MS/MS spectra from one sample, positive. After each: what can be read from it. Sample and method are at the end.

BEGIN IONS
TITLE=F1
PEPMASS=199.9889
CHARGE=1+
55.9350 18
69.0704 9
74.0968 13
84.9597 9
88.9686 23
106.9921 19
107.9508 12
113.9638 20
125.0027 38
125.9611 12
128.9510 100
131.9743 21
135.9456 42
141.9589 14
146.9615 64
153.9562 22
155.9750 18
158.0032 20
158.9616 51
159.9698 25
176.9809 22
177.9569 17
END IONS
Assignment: Likely inorganic or metal-containing ion. Eluted at 0.4 min.

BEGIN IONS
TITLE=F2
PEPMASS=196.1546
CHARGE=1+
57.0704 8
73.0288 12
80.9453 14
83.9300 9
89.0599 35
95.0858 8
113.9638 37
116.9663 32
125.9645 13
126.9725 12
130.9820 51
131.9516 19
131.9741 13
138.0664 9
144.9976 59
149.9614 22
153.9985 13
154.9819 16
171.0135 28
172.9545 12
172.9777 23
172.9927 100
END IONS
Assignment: Ion formula probably C8H22NO4+. This spectrum alone may not be enough to confirm it. Much of the strong signal is not assigned to this ion. Eluted at 0.4 min.

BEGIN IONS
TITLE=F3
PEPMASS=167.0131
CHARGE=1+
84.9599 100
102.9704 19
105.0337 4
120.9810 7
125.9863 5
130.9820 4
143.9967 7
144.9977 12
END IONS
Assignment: Likely inorganic or metal-containing ion. Eluted at 0.4 min.

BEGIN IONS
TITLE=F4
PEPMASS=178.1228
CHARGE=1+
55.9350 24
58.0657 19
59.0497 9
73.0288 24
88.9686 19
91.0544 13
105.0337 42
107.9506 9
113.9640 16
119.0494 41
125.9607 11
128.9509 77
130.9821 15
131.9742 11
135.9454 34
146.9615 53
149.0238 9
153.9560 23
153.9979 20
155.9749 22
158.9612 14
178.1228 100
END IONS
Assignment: Composition C11H16NO+; not identified further. Much of the strong signal is not assigned to this ion. Eluted at 0.5 min.

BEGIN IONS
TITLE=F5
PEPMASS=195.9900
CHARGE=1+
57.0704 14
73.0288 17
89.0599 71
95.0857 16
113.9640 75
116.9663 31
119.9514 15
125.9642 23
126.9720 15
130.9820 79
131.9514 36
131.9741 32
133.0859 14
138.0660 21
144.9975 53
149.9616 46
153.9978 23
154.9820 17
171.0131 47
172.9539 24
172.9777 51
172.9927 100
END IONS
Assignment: Likely inorganic or metal-containing ion. Eluted at 0.5 min.

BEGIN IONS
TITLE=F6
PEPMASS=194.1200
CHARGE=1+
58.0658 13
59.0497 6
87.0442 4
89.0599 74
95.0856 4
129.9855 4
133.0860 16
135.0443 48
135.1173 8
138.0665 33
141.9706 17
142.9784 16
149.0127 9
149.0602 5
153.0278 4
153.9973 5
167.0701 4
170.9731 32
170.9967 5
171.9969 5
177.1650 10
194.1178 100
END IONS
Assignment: Likely formula C11H15NO2 ([M+H]+, ion C11H16NO2+). Eluted at 0.5 min.
Peak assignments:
58.0658 C3H8N+
59.0497 C3H7O+
87.0442 C4H7O2+
95.0856 C7H11+
135.0443 C8H7O2+
135.1173 C10H15+
149.0602 C9H9O2+
194.1178 C11H16NO2+ (precursor)
Candidates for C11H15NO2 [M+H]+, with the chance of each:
4-[2-(methylamino)propyl]benzoic acid, CNC(C)Cc1ccc(C(=O)O)cc1: 0.11
not listed: 0.89

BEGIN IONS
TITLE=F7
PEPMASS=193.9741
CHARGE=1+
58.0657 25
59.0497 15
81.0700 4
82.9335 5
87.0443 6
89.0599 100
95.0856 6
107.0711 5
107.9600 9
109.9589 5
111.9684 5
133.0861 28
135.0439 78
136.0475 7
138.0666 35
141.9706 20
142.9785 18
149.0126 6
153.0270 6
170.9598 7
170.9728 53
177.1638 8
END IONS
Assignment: No confident match or formula. Eluted at 0.5 min.

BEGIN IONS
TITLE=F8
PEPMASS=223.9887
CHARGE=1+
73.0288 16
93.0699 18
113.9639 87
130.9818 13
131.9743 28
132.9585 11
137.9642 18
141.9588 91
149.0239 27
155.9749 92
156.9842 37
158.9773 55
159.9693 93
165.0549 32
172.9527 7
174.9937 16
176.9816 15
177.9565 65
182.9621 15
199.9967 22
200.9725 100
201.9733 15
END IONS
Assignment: Likely inorganic or metal-containing ion. Eluted at 0.5 min.

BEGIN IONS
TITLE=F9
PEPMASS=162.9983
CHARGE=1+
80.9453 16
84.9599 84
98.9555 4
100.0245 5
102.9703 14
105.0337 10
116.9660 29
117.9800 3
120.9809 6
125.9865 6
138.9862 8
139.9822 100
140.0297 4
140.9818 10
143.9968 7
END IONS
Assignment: Likely inorganic or metal-containing ion. This scan alone may not settle the call. Eluted at 0.5 min.

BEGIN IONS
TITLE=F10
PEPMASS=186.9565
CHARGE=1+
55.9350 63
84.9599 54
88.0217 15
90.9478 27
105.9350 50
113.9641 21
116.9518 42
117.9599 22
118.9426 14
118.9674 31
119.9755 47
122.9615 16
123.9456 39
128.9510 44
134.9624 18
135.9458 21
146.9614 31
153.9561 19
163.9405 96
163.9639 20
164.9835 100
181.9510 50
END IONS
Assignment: Likely inorganic or metal-containing ion. Eluted at 0.6 min.

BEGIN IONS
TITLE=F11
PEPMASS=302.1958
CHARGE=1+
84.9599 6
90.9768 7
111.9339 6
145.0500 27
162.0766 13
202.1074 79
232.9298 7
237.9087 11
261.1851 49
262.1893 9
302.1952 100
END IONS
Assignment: Tentatively CC1(C)CC(O)CC(C)(C)N1CCOC(=O)CCC(=O)O (C15H27NO5, [M+H]+). This scan alone may not settle the call. Eluted at 0.6 min.
Peak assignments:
145.0500 C6H9O4+
162.0766 C6H12NO4+
202.1074 C9H16NO4+
302.1952 C15H28NO5+ (precursor)
Candidates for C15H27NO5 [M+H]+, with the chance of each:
CC1(C)CC(O)CC(C)(C)N1CCOC(=O)CCC(=O)O: 0.64
not listed: 0.36

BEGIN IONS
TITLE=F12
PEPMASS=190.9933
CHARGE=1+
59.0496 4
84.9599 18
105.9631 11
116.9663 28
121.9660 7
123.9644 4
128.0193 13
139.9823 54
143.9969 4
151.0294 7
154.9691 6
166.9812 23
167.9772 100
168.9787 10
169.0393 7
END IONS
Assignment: Likely inorganic or metal-containing ion. Eluted at 0.6 min.

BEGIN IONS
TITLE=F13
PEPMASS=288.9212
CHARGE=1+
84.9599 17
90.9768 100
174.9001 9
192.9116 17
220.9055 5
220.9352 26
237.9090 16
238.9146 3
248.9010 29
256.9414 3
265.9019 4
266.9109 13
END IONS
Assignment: Likely inorganic or metal-containing ion. Eluted at 0.6 min.

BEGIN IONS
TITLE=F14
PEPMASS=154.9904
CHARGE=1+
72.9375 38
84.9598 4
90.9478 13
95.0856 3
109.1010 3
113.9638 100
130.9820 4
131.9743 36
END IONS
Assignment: Likely inorganic or metal-containing ion. Eluted at 0.7 min.

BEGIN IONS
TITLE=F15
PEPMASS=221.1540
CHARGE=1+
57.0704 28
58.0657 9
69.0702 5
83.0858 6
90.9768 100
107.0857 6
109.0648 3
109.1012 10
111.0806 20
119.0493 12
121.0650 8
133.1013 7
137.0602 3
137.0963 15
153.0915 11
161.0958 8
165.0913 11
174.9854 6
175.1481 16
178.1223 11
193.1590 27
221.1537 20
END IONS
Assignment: Composition C14H21O2+; not identified further. Eluted at 0.7 min.
Peak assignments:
57.0704 C4H9+
69.0702 C5H9+
83.0858 C6H11+
107.0857 C8H11+
109.1012 C8H13+
111.0806 C7H11O+
119.0493 C8H7O+
121.0650 C8H9O+
133.1013 C10H13+
137.0963 C9H13O+
153.0915 C9H13O2+
161.0958 C11H13O+
165.0913 C10H13O2+
175.1481 C13H19+
193.1590 C13H21O+
221.1537 C14H21O2+ (precursor)

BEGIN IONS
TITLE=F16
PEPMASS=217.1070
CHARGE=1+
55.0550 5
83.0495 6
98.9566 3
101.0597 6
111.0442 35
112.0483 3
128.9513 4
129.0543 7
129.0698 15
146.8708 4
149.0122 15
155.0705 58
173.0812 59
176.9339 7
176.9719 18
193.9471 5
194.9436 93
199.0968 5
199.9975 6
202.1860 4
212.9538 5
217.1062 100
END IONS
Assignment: Ion formula probably C10H17O5+. This scan alone may not settle the call. Eluted at 0.7 min.
Peak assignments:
55.0550 C4H7+
83.0495 C5H7O+
101.0597 C5H9O2+
111.0442 C6H7O2+
129.0543 C6H9O3+
155.0705 C8H11O3+
173.0812 C8H13O4+
199.0968 C10H15O4+
217.1062 C10H17O5+ (precursor)

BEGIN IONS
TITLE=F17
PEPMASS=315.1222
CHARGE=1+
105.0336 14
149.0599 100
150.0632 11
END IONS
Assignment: Likely Diethylene glycol dibenzoate, O=C(OCCOCCOC(=O)c1ccccc1)c1ccccc1 or a close isomer (C18H18O5, [M+H]+). Eluted at 0.7 min.
Peak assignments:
105.0336 C7H5O+
149.0599 C9H9O2+
Candidates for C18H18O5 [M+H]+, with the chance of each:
Diethylene glycol dibenzoate, O=C(OCCOCCOC(=O)c1ccccc1)c1ccccc1: 0.42
not listed: 0.58

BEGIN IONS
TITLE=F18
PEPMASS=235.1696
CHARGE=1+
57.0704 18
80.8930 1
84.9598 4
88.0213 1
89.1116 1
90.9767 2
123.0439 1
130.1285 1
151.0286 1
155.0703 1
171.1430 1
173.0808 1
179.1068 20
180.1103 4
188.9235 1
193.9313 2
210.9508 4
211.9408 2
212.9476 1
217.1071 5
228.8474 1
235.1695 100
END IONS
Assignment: Tentatively 3,5-Ditert-butyl-4-hydroxybenzaldehyde, CC(C)(C)c1cc(C=O)cc(C(C)(C)C)c1O (C15H22O2, [M+H]+). Eluted at 0.7 min.
Peak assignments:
57.0704 C4H9+
123.0439 C7H7O2+
179.1068 C11H15O2+
235.1695 C15H23O2+ (precursor)
Candidates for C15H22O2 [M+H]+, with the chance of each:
3,5-Ditert-butyl-4-hydroxybenzaldehyde, CC(C)(C)c1cc(C=O)cc(C(C)(C)C)c1O: 0.52
3,5-Di-tert-butylsalicylaldehyde, CC(C)(C)c1cc(C=O)c(O)c(C(C)(C)C)c1: 0.13
not listed: 0.35

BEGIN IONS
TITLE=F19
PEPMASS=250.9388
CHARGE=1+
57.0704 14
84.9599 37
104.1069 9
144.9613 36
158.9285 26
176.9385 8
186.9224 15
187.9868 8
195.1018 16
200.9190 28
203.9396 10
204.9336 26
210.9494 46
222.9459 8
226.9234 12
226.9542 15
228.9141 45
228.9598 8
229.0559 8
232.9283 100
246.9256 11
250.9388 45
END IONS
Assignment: Likely inorganic or metal-containing ion. Eluted at 0.7 min.

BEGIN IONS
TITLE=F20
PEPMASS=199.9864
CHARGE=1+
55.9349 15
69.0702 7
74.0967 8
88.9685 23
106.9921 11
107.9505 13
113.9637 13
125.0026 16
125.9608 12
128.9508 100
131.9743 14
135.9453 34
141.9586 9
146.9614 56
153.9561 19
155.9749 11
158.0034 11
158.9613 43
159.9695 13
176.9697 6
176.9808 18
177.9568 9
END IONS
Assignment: Likely inorganic or metal-containing ion. Eluted at 0.8 min.

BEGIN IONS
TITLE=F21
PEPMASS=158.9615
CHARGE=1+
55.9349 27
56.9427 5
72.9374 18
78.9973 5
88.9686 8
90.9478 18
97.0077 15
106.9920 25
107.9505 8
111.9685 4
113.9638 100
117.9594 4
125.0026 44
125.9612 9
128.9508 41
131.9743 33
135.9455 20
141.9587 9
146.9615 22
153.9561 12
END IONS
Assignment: Likely inorganic or metal-containing ion. Eluted at 0.8 min.

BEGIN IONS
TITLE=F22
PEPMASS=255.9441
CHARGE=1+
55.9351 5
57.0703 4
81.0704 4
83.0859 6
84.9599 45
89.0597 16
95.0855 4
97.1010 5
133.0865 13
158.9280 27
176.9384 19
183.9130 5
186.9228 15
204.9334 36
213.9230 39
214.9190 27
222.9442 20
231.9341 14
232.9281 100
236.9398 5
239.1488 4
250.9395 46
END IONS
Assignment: Likely inorganic or metal-containing ion. Eluted at 0.8 min.

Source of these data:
MS platform: Q Exactive
Study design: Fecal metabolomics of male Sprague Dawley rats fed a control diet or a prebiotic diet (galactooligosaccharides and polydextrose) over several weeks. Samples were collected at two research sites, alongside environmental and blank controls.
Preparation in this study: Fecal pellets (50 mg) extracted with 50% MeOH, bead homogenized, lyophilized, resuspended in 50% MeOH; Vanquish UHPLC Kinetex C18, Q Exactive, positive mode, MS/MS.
Run type: medium control
Material: water
Project: ONR RatStudy
